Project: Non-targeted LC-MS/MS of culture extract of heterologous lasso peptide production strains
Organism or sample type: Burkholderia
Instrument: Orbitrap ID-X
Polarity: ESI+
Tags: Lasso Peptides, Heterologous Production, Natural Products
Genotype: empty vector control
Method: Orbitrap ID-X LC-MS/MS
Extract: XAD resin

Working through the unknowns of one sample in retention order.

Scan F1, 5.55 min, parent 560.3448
{"ms2": [[560.3420,0.056,"precursor"],[395.2659,0.175,"C20H35N4O4+"],[376.2231,0.103,"C20H30N3O4+"],[367.2709,0.102,"C19H35N4O3+"],[318.1820,0.079,"C17H24N3O3+"],[301.1550,0.127,"C17H21N2O3+"],[282.1817,0.679,"C14H24N3O3+"],[279.1711,0.065,"C15H23N2O3+"],[215.1395,0.054,"C10H19N2O3+"],[211.1443,0.479,"C11H19N2O2+"],[191.1278,0.038],[185.1287,0.106,"C9H17N2O2+"],[183.1494,1.000,"C10H19N2O+"],[177.1121,0.055],[166.0863,0.053,"C9H12NO2+"],[159.0917,0.292,"C10H11N2+"],[157.1336,0.193,"C8H17N2O+"],[147.1017,0.098,"C7H15O3+"],[134.0896,0.029],[133.0860,0.325],[131.0704,0.027],[120.0808,0.038],[103.0753,0.098,"C5H11O2+"],[101.0597,0.059,"C5H9O2+"],[90.0630,0.039],[89.0597,0.692],[87.0441,0.096,"C4H7O2+"],[86.0964,0.236,"C5H12N+"]]}
Result: Tentative composition C29H46N5O6+. Estimated probability 0.85.
Chance of each structure for C29H45N5O6 [M+H]+: C=CCN(CC(=O)NC(C(=O)NC(C(=O)OC)C(C)C)C(C)CC)C(=O)C(Cc1ccccc1)NC(=O)C(C)N, p=7%; CCC(C)C(N)C(=O)N1CCCC1C(=O)NC(CC(C)C)C(=O)NC(C)C(=O)NC(Cc1ccccc1)C(=O)O (in silico), p=5%; something else, p=88%

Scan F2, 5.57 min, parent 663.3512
{"ms2": [[550.2645,0.026],[364.1863,1.000,"C18H26N3O5+"],[346.1759,0.094,"C18H24N3O4+"],[300.1709,0.111,"C17H22N3O2+"],[277.1188,0.033],[272.1761,0.086,"C16H22N3O+"],[267.1341,0.261,"C13H19N2O4+"],[249.1237,0.029],[199.1078,0.383,"C9H15N2O3+"],[187.0868,0.039],[181.0974,0.034],[171.1129,0.326,"C8H15N2O2+"],[166.0864,0.054,"C9H12NO2+"],[159.0918,0.049,"C10H11N2+"],[141.1022,0.194,"C7H13N2O+"],[120.0808,0.021],[86.0964,0.090,"C5H12N+"]]}
Result: Tentative composition C35H47N6O7+. Estimated probability 0.51.

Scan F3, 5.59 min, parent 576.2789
{"ms2": [[576.2810,0.032,"precursor"],[516.2595,0.026],[293.1978,0.021],[249.1707,0.023],[235.1549,0.034],[191.1283,0.075,"C9H19O4+"],[177.1126,0.074,"C8H17O4+"],[147.1018,0.222,"C7H15O3+"],[145.0862,0.025],[133.0861,0.454],[131.0704,0.028],[129.0911,0.027],[103.0753,0.169,"C5H11O2+"],[101.0597,0.119,"C5H9O2+"],[89.0597,1.000,"C4H9O2+"],[87.0440,0.150,"C4H7O2+"],[73.0283,0.030]]}
Result: Ion C28H43NNaO10+, likely [M+Na]+ of C28H43NO10; structure open. This scan alone may not settle the call. Estimated probability 0.86.

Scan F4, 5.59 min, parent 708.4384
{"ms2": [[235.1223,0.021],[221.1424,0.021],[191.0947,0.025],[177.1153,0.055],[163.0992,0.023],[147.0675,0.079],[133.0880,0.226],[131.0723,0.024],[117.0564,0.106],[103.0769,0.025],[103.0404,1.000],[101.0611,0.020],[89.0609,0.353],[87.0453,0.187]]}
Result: Composition C31H66NO16+; not identified further.

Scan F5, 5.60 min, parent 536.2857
{"ms2": [[536.2835,0.139,"precursor"],[518.2742,0.047,"C28H40NO8+ loss of H2O"],[476.2642,0.182,"C26H38NO7+ loss of C2H4O2"],[458.2538,0.107,"C26H36NO6+ loss of C2H6O3"],[396.2412,0.061],[372.2152,0.059],[348.1924,0.060],[336.1922,0.269,"C19H28O5+•"],[303.1708,0.045],[268.1547,0.117,"C14H22NO4+"],[208.1334,0.060,"C12H18NO2+"],[205.0974,0.205],[201.1237,0.194],[189.1236,0.131],[180.1384,0.072,"C11H18NO+"],[177.1023,0.096],[173.1288,0.603],[159.1169,0.040],[154.0862,0.200,"C8H12NO2+"],[132.1019,0.068,"C6H14NO2+"],[128.1069,0.203,"C7H14NO+"],[126.0912,0.050,"C7H12NO+"],[120.0807,1.000,"C8H10N+"],[110.0964,0.137,"C7H12N+"],[107.0491,0.035],[99.0439,0.080,"C5H7O2+"],[98.0599,0.194,"C5H8NO+"],[86.0963,0.147,"C5H12N+"]]}
Result: Ion C28H42NO9+, likely [M+H]+ of C28H41NO9; structure open. This scan alone may not settle the call. Estimated probability 0.73.
Chance of each structure for C28H41NO9 [M+H]+: Thailanstatin A, CC(=O)OC(C)C=CC(=O)NC1CC(C)C(CC=C(C)C=CC2OC(CC(=O)O)CC3(CO3)C2O)OC1C, p=30%; something else, p=70%

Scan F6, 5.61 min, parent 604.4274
{"ms2": [[604.4274,0.034,"precursor"],[446.2577,0.069],[428.2436,0.057],[332.2231,0.036],[318.2080,0.086],[253.1642,0.021],[235.1537,0.029],[205.1445,0.023],[191.1284,0.091,"C9H19O4+"],[177.1129,0.072,"C8H17O4+"],[159.0919,0.046],[154.0867,0.025],[147.1018,0.141,"C7H15O3+"],[133.0860,0.522],[131.0702,0.035],[129.0913,0.030],[120.0809,0.029],[116.0709,0.033],[103.0752,0.156,"C5H11O2+"],[101.0596,0.089,"C5H9O2+"],[98.0599,0.066],[90.0633,0.027],[89.0596,1.000,"C4H9O2+"],[87.0439,0.177,"C4H7O2+"],[86.0964,0.073]]}
Result: Ion C28H62NO12+, likely [M+NH4]+ of C28H58O12; structure open. Estimated probability 0.86.

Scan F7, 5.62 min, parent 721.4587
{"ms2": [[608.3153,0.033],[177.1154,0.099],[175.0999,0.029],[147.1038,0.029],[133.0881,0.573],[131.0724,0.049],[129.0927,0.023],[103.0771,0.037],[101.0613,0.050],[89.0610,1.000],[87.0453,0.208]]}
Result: Tentative composition C33H69O16+. Another ion of the same compound would help confirm this.

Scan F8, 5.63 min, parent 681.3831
{"ms2": [[566.3181,0.158,"C27H44N5O8+"],[538.3229,0.039],[467.2497,0.634,"C22H35N4O7+"],[439.2552,0.271],[421.2459,0.029],[354.1661,0.565,"C16H24N3O6+"],[326.1716,0.099,"C15H24N3O5+"],[243.1342,0.056,"C11H19N2O4+"],[225.1237,0.193,"C11H17N2O3+"],[215.1393,0.129,"C10H19N2O3+"],[197.1286,0.394,"C10H17N2O2+"],[185.1649,0.038],[130.0497,0.020],[116.0706,0.136,"C5H10NO2+"],[102.0549,0.215,"C4H8NO2+"],[89.0597,0.039],[87.0440,0.028],[86.0964,1.000,"C5H12N+"],[84.0444,0.103,"C4H6NO+"]]}
Result: Ion C32H53N6O10+, likely [M+H]+ of C32H52N6O10; structure open. Estimated probability 0.81.

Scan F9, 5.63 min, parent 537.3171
{"ms2": [[537.3187,1.000,"precursor"],[519.3049,0.211,"C28H43N2O7+ loss of H2O"],[477.2920,0.318],[459.2844,0.231,"C26H39N2O5+ loss of C2H6O3"],[442.2594,0.511,"C26H36NO5+ loss of C2H9NO3"],[398.2695,0.125,"C25H36NO3+"],[337.1952,0.208],[336.1923,0.136,"C19H28O5+•"],[316.2275,0.762,"C20H30NO2+"],[268.1546,0.718,"C14H22NO4+"],[208.1334,0.416,"C12H18NO2+"],[205.0972,0.153,"C11H13N2O2+"],[201.1234,0.160,"C9H17N2O3+"],[189.1236,0.122,"C8H17N2O3+"],[180.1382,0.123,"C11H18NO+"],[174.1317,0.186],[173.1288,0.535,"C8H17N2O2+"],[154.0862,0.580,"C8H12NO2+"],[145.0495,0.172,"C6H9O4+"],[141.0545,0.134,"C7H9O3+"],[128.1069,0.234,"C7H14NO+"],[121.0840,0.359],[120.0807,0.920,"C8H10N+"],[110.0963,0.196,"C7H12N+"],[99.0439,0.174,"C5H7O2+"],[98.0599,0.590,"C5H8NO+"],[86.0963,0.188,"C5H12N+"],[85.0283,0.140,"C4H5O2+"]]}
Result: Ion C28H45N2O8+, likely [M+H]+ of C28H44N2O8; structure open. Estimated probability 0.82.

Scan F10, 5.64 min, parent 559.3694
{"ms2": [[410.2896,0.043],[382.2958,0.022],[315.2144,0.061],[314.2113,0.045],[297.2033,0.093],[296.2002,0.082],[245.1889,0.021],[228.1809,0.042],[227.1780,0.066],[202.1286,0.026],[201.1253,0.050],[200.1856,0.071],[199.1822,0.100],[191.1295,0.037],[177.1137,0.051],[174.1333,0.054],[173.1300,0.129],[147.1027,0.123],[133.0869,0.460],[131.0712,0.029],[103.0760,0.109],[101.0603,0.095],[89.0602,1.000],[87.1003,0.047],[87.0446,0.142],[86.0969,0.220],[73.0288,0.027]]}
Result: Small ions: 103.0760 C5H11O2+, 101.0603 C5H9O2+, 89.0602 C4H9O2+, 87.0446 C4H7O2+, 86.0969 C5H12N+. Commonly read as 89.0602 (polyethylene glycol unit), 86.0969 (leucine or isoleucine immonium), though other structures fit.

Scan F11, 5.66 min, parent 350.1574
{"ms2": [[350.1574,0.698,"precursor"],[290.1367,0.532,"C14H21NNaO4+ loss of C2H4O2"],[268.1546,0.833,"C14H22NO4+ loss of C2H3NaO2"],[250.1440,0.051,"C14H20NO3+"],[220.0947,0.388,"C10H15NNaO3+"],[208.1334,0.031],[171.1018,0.054,"C9H15O3+"],[153.0910,0.307,"C9H13O2+"],[152.1070,0.096,"C9H14NO+"],[135.0804,0.071,"C9H11O+"],[125.0961,0.123,"C8H13O+"],[111.0803,0.055,"C7H11O+"],[110.0964,0.039],[109.1011,0.027],[107.0855,0.144,"C8H11+"],[99.0440,0.064,"C5H7O2+"],[98.0600,1.000,"C5H8NO+"],[97.0647,0.090,"C6H9O+"],[93.0698,0.086,"C7H9+"],[81.0698,0.028],[69.0698,0.034]]}
Result: Tentative composition C16H25NNaO6+. Estimated probability 0.54.
Chance of each structure for C16H25NO6 [M+Na]+: CC(=O)OC(C)C=CC(=O)NC1CC(C)C(CC(=O)O)OC1C (in silico), p=8%; CC(=O)OCC=C(C)C(=O)NC1OC(CC(=O)O)C(C)CC1C (in silico), p=3%; something else, p=89%

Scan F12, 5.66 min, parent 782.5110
{"ms2": [[782.5127,0.042,"precursor"],[283.1761,0.024],[235.1545,0.024],[221.1388,0.045,"C10H21O5+"],[191.1280,0.044,"C9H19O4+"],[177.1122,0.168,"C8H17O4+"],[175.0965,0.047,"C8H15O4+"],[147.1015,0.088,"C7H15O3+"],[133.0858,0.803],[131.0702,0.067,"C6H11O3+"],[129.0909,0.036],[117.0908,0.030],[103.0751,0.051,"C5H11O2+"],[101.0595,0.058,"C5H9O2+"],[89.0595,1.000,"C4H9O2+"],[87.0438,0.222,"C4H7O2+"]]}
Result: Tentative composition C35H76NO17+. Estimated probability 0.63.

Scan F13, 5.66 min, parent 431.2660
{"ms2": [[414.2391,0.021],[300.1708,0.145,"C17H22N3O2+"],[283.1441,0.107,"C17H19N2O2+"],[272.1757,0.922,"C16H22N3O+"],[255.1491,0.602,"C16H19N2O+"],[245.1862,0.097,"C12H25N2O3+"],[227.1543,0.177,"C15H19N2+"],[213.1381,0.023],[210.1275,0.060,"C15H16N+"],[200.1434,0.408,"C14H18N+"],[198.1276,0.061,"C14H16N+"],[196.1123,0.033],[187.0866,0.270,"C11H11N2O+"],[170.0600,0.432,"C11H8NO+"],[168.0807,0.050,"C12H10N+"],[159.0916,1.000,"C10H11N2+"],[145.0761,0.035],[144.0807,0.136,"C10H10N+"],[143.1177,0.039],[141.1020,0.028],[132.1018,0.034],[132.0806,0.125,"C9H10N+"],[130.0651,0.412,"C9H8N+"],[86.0964,0.272,"C5H12N+"],[72.0808,0.033]]}
Result: [M+H]+ of C23H34N4O4; a weak lead is CCC(C)C(NC(=O)C(N)Cc1c[nH]c2ccccc12)C(=O)NC(CC(C)C)C(=O)O or something close to it. Estimated probability 0.53.
Chance of each structure for C23H34N4O4 [M+H]+: CCC(C)C(NC(=O)C(N)Cc1c[nH]c2ccccc12)C(=O)NC(CC(C)C)C(=O)O, p=13%; CCC(C)C(NC(=O)C(CC(C)C)NC(=O)C(N)Cc1c[nH]c2ccccc12)C(=O)O, p=11%; CCC(C)C(NC(=O)C(NC(=O)C(N)Cc1c[nH]c2ccccc12)C(C)CC)C(=O)O, p=9%; CC(C)CC(NC(=O)C(CC(C)C)NC(=O)C(N)Cc1c[nH]c2ccccc12)C(=O)O, p=9%; something else, p=58%

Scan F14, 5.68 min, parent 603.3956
{"ms2": [[446.2560,0.029],[191.1283,0.035],[177.1126,0.062,"C8H17O4+"],[147.1018,0.136,"C7H15O3+"],[133.0860,0.423],[131.0704,0.027],[103.0753,0.113,"C5H11O2+"],[101.0596,0.120,"C5H9O2+"],[89.0596,1.000,"C4H9O2+"],[87.0439,0.183,"C4H7O2+"]]}
Result: [M+H]+ of C28H58O13; a weak lead is OCCOCCOCCOCCOCCOCCCCOCCCCOCCOCCOCCOCCOCCO or something close to it. Estimated probability 0.51.

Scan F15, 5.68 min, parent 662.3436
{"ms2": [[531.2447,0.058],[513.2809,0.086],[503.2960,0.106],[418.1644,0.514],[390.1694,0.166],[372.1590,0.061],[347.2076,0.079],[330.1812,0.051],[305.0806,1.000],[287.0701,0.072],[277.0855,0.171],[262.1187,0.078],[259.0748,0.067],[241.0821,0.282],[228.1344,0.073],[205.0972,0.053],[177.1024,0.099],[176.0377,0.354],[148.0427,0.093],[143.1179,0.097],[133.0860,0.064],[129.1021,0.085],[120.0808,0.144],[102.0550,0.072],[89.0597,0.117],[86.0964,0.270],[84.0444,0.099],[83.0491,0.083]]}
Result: Small ions: 143.1179 C7H15N2O+, 129.1021 C6H13N2O+, 120.0808 C8H10N+, 102.0550 C4H8NO2+, 89.0597 C4H9O2+, 86.0964 C5H12N+, 84.0444 C4H6NO+, 83.0491 C5H7O+. Commonly read as 86.0964 (leucine or isoleucine immonium), though other structures fit.
